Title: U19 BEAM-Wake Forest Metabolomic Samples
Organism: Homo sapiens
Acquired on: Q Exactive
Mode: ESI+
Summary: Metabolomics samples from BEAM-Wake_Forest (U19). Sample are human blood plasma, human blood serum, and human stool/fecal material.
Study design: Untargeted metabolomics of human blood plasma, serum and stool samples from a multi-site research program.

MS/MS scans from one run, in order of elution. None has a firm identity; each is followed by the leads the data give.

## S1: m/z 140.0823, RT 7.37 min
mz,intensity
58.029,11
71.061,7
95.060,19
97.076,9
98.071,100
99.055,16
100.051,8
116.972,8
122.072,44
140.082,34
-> Ion C6H10N3O+, likely [M+H]+ of C6H9N3O; structure open.
Assigned peaks: 140.082: precursor; 122.072: C6H8N3+ (loss of H2O); 100.051: C3H6N3O+ (loss of C3H4); 99.055: C4H7N2O+ (loss of C2H3N); 98.071: C4H8N3+ (loss of C2H2O); 97.076: C5H9N2+ (loss of HNCO); 95.060: C5H7N2+ (loss of CH3NO); 71.061: C3H7N2+ (loss of C3H3NO); 58.029: C2H4NO+ (loss of C4H6N2)

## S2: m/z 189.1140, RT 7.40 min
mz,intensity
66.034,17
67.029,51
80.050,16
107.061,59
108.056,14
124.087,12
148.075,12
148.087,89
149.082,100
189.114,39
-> Ion formula probably C10H13N4+.
Assigned peaks: 189.114: precursor; 149.082: C7H9N4+ (loss of C3H4); 148.087: C8H10N3+ (loss of C2H3N); 148.075: C7H8N4+•; 124.087: C6H10N3+ (loss of C4H3N); 108.056: C5H6N3+ (loss of C5H7N); 107.061: C6H7N2+ (loss of C4H6N2); 80.050: C5H6N+; 67.029: C3H3N2+; 66.034: C4H4N+

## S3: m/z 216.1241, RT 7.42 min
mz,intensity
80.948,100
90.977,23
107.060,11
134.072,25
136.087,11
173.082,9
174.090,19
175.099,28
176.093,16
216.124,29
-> Ion formula probably C11H14N5+. This spectrum alone may not be enough to confirm it.

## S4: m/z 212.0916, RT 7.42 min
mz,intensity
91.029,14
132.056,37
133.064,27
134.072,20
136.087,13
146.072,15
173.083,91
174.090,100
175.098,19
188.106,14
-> Ion formula probably C9H11N5Na+. Another ion of the same compound would help confirm this.
Assigned peaks: 175.098: C9H11N4+ (loss of NNa); 174.090: C9H10N4+•; 173.083: C9H9N4+ (loss of H2NNa); 146.072: C8H8N3+ (loss of CH3N2Na); 136.087: C7H10N3+ (loss of C2HN2Na); 134.072: C7H8N3+ (loss of C2H3N2Na); 133.064: C7H7N3+•; 132.056: C7H6N3+ (loss of C2H5N2Na); 91.029: C5H3N2+

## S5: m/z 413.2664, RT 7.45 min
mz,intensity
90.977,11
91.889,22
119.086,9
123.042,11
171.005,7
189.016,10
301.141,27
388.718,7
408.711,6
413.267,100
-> Tentatively Diisooctyl phthalate, CC(C)CCCCCOC(=O)c1ccccc1C(=O)OCCCCCC(C)C or a related isomer (C24H38O4, [M+Na]+).

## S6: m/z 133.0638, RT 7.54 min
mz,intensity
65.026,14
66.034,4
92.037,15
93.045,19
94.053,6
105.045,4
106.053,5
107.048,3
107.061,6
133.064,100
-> Precursor loses HCN to 106.053. Formula: undetermined. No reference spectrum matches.

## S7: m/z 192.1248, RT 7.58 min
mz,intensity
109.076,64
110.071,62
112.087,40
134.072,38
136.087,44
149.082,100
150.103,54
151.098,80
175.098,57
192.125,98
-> Ion formula probably C9H14N5+.
Assigned peaks: 192.125: precursor; 175.098: C9H11N4+ (loss of NH3); 151.098: C7H11N4+ (loss of C2H3N); 150.103: C8H12N3+ (loss of CH2N2); 149.082: C7H9N4+ (loss of C2H5N); 136.087: C7H10N3+ (loss of C2H4N2); 134.072: C7H8N3+ (loss of C2H6N2); 112.087: C5H10N3+ (loss of C4H4N2); 110.071: C5H8N3+ (loss of C4H6N2); 109.076: C6H9N2+ (loss of C3H5N3)

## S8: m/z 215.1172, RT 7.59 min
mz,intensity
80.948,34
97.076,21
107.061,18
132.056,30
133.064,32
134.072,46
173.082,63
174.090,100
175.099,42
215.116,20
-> Formula: undetermined. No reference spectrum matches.

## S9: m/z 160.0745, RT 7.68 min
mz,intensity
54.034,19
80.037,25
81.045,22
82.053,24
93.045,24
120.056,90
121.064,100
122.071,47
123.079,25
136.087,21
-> Formula: undetermined. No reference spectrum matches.

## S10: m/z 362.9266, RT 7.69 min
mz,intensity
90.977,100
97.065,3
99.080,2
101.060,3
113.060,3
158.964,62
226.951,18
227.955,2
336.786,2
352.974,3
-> Likely inorganic or metal-containing ion.

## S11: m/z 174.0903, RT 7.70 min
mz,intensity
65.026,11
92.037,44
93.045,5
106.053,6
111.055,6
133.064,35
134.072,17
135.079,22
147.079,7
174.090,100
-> Precursor loses HCN to 147.079. Formula: undetermined. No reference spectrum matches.

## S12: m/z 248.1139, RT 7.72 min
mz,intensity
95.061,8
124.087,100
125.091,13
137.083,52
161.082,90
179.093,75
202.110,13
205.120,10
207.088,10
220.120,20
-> Ion formula probably C11H14N5O2+.
Assigned peaks: 220.120: C10H14N5O+ (loss of CO); 207.088: C9H11N4O2+ (loss of C2H3N); 202.110: C10H12N5+ (loss of CH2O2); 179.093: C8H11N4O+ (loss of C3H3NO); 161.082: C8H9N4+ (loss of C3H5NO2); 137.083: C6H9N4+; 124.087: C6H10N3+; 95.061: C5H7N2+

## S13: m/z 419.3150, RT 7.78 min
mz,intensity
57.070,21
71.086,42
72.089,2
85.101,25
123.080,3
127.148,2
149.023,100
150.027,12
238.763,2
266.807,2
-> Tentative formulas, best first: C26H43O4+ (score 0.71, explains 68%). If C26H43O4+: fragment formulas: 149.023 C8H5O3+, 85.101 C6H13+, 71.086 C5H11+, 57.070 C4H9+. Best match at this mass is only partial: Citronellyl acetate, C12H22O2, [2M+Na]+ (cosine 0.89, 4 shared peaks).

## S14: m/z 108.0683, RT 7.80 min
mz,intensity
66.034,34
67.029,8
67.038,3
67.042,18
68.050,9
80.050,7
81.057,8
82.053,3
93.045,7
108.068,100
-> Precursor loses HCN to 81.057. Formula: undetermined. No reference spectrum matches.

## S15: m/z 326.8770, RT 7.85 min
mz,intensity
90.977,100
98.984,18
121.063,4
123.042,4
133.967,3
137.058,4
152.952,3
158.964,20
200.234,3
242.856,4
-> Likely inorganic or metal-containing ion.

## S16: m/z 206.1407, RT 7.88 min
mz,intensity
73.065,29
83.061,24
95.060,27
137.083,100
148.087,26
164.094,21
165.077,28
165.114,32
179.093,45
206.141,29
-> Ion formula probably C10H16N5+.
Assigned peaks: 206.141: precursor; 165.114: C8H13N4+ (loss of C2H3N); 164.094: C7H10N5+ (loss of C3H6); 148.087: C8H10N3+ (loss of C2H6N2); 137.083: C6H9N4+ (loss of C4H7N); 95.060: C5H7N2+; 83.061: C4H7N2+

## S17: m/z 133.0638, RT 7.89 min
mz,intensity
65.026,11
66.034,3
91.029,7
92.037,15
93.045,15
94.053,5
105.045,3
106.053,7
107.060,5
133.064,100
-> Precursor loses HCN to 106.053. Formula: undetermined. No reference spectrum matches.

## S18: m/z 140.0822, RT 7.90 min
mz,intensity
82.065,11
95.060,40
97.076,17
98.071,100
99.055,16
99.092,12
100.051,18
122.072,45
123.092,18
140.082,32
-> Ion C6H10N3O+, likely [M+H]+ of C6H9N3O; structure open.
Assigned peaks: 140.082: precursor; 122.072: C6H8N3+ (loss of H2O); 100.051: C3H6N3O+ (loss of C3H4); 99.055: C4H7N2O+ (loss of C2H3N); 98.071: C4H8N3+ (loss of C2H2O); 97.076: C5H9N2+ (loss of HNCO); 95.060: C5H7N2+ (loss of CH3NO); 82.065: C5H8N+ (loss of CH2N2O)

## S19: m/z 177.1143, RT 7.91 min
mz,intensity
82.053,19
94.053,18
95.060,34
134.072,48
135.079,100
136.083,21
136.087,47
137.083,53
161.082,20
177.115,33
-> Ion formula probably C9H13N4+. A better scan would help confirm this.
Assigned peaks: 177.115: precursor; 161.082: C8H9N4+ (loss of CH4); 137.083: C6H9N4+ (loss of C3H4); 136.087: C7H10N3+ (loss of C2H3N); 135.079: C7H9N3+•; 134.072: C7H8N3+ (loss of C2H5N); 95.060: C5H7N2+ (loss of C4H6N2); 94.053: C5H6N2+•

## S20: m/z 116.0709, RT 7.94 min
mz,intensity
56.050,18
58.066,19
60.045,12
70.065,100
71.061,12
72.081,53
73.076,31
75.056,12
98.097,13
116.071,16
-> Likely Proline, O=C(O)C1CCCN1 (C5H9NO2, [M+H]+).
Structure candidates for C5H9NO2 [M+H]+, most likely first: Proline, O=C(O)C1CCCN1 0.70; 2-(prop-1-enylamino)acetic acid, CC=CNCC(=O)O 0.05; other 0.25
Assigned peaks: 116.071: precursor; 72.081: C4H10N+ (loss of CO2); 70.065: C4H8N+ pyrrolinium (proline/pyrrolidine immonium); 60.045: C2H6NO+ (loss of C3H4O); 58.066: C3H8N+ (loss of C2H2O2); 56.050: C3H6N+ (loss of C2H4O2)

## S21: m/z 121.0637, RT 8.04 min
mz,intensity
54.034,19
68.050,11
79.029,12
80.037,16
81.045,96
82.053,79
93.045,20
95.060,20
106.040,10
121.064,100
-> Formula: undetermined. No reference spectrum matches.

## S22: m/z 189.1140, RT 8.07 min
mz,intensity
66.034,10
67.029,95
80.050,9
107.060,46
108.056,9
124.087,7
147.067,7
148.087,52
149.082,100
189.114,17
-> Ion formula probably C10H13N4+. A better scan would help confirm this.
Assigned peaks: 189.114: precursor; 149.082: C7H9N4+ (loss of C3H4); 148.087: C8H10N3+ (loss of C2H3N); 147.067: C7H7N4+ (loss of C3H6); 124.087: C6H10N3+ (loss of C4H3N); 108.056: C5H6N3+ (loss of C5H7N); 107.060: C6H7N2+ (loss of C4H6N2); 80.050: C5H6N+; 67.029: C3H3N2+; 66.034: C4H4N+

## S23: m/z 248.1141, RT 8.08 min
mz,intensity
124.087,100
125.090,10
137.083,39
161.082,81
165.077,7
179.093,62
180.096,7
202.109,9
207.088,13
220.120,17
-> Ion formula probably C11H14N5O2+.
Assigned peaks: 220.120: C10H14N5O+ (loss of CO); 207.088: C9H11N4O2+ (loss of C2H3N); 202.109: C10H12N5+ (loss of CH2O2); 179.093: C8H11N4O+ (loss of C3H3NO); 165.077: C7H9N4O+ (loss of C4H5NO); 161.082: C8H9N4+ (loss of C3H5NO2); 137.083: C6H9N4+; 124.087: C6H10N3+

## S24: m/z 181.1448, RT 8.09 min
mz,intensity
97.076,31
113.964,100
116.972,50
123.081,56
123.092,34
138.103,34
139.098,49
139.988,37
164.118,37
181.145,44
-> The ion is C9H17N4+. Another ion of the same compound would help confirm this.
Assigned peaks: 181.145: precursor; 164.118: C9H14N3+ (loss of NH3); 139.098: C6H11N4+ (loss of C3H6); 138.103: C7H12N3+ (loss of C2H5N); 123.092: C7H11N2+ (loss of C2H6N2); 97.076: C5H9N2+ (loss of C4H8N2)

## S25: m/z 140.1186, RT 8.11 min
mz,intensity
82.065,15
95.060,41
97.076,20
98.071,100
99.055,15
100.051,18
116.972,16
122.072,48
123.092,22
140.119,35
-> Ion C7H14N3+, likely [M+H]+ of C7H13N3; structure open.
Assigned peaks: 140.119: precursor; 123.092: C7H11N2+ (loss of NH3); 98.071: C4H8N3+ (loss of C3H6); 97.076: C5H9N2+ (loss of C2H5N); 95.060: C5H7N2+ (loss of C2H7N); 82.065: C5H8N+ (loss of C2H6N2)

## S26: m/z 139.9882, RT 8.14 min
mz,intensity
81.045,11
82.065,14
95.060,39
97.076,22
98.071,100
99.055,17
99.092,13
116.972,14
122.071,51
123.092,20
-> Likely inorganic or metal-containing ion. A better scan would help confirm this.

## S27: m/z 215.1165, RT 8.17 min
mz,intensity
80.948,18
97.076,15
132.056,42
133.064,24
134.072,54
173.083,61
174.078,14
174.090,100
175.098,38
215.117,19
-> Formula: undetermined. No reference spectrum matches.

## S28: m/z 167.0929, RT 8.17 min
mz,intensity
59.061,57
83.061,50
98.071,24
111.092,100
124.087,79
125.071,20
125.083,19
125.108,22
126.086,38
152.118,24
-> Ion C7H11N4O+, likely [M+H]+ of C7H10N4O; structure open. A better scan would help confirm this.
Structure candidates for C7H10N4O [M+H]+, most likely first: CC(=O)Nc1nc(C)nc(C)n1 (in silico) 0.06; CC(=O)Nc1nnc(C)c(C)n1 (in silico) 0.05; N-[6-(methylamino)pyrimidin-4-yl]acetamide, CNc1cc(NC(C)=O)ncn1 0.04; other 0.85
Assigned peaks: 125.083: C5H9N4+ (loss of C2H2O); 125.071: C6H9N2O+ (loss of CH2N2); 124.087: C6H10N3+ (loss of HNCO); 111.092: C6H11N2+ (loss of CN2O); 98.071: C4H8N3+ (loss of C3H3NO); 83.061: C4H7N2+ (loss of C3H4N2O); 59.061: C2H7N2+

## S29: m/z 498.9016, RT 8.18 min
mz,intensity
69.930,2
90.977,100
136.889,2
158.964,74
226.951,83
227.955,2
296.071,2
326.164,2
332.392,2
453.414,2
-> Likely salt cluster ion: C7H3O10F6Na6+.

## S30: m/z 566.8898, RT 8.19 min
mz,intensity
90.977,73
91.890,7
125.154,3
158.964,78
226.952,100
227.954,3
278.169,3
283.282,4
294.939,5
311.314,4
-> Likely inorganic or metal-containing ion.

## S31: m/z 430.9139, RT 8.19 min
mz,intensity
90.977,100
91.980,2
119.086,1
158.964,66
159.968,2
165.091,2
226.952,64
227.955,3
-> Likely salt cluster ion: C6H6O12Na7+.

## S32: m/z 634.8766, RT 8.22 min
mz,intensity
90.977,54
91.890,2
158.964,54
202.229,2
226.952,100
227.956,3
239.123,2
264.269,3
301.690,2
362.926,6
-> Likely inorganic or metal-containing ion.

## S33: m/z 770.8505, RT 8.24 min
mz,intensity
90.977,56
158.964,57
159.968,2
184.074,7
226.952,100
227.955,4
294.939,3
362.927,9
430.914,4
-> Likely salt cluster ion: C11H11O22Na12+. A better scan would help confirm this.

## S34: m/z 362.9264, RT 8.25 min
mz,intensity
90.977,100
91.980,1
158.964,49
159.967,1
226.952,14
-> Likely salt cluster ion: C5H5O10Na6+.
